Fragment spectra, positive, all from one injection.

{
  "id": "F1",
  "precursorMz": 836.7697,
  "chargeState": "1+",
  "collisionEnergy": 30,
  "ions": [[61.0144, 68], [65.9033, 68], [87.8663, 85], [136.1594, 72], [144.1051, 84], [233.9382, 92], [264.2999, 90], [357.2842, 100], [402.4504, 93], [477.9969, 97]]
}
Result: Best ion formula, uncertain: C52H102NO6+. Much of the strong signal is not assigned to this ion. Observed at 1.2 min.

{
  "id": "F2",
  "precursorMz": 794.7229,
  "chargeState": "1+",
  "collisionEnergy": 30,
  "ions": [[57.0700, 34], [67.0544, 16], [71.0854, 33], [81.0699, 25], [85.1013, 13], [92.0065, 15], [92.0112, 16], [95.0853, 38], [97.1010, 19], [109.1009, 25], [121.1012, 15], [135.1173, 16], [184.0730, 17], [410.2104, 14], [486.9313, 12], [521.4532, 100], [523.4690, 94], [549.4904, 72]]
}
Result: Best ion formula, uncertain: C49H96NO6+. Observed at 1.4 min.
Annotated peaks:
m/z 57.0700 C4H9+
m/z 67.0544 C5H7+
m/z 71.0854 C5H11+
m/z 81.0699 C6H9+
m/z 85.1013 C6H13+
m/z 95.0853 C7H11+
m/z 97.1010 C7H13+
m/z 109.1009 C8H13+
m/z 121.1012 C9H13+
m/z 135.1173 C10H15+
m/z 184.0730 C9H12O4+•
m/z 521.4532 C33H61O4+
m/z 523.4690 C33H63O4+

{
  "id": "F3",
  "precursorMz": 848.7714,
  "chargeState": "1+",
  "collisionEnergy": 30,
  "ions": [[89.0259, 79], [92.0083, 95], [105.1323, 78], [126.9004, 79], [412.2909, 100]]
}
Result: Ion formula C53H102NO6+; adduct and structure open. This scan alone may not settle the call. Much of the strong signal is not assigned to this ion. Observed at 1.8 min.

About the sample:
Organism: Mus musculus
Instrument: Thermo Q Exactive Orbitrap
Preparation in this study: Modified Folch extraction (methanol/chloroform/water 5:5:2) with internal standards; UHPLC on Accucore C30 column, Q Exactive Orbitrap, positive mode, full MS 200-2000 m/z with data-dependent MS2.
Time: 96 h
Cobalamin: 500 nM
Dose: 100 uM
Genotype: Bckdha knockout
Material: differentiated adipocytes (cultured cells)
Treatment: iso-FA 16:0[D7] tracer
Strain: 3T3-L1
Study: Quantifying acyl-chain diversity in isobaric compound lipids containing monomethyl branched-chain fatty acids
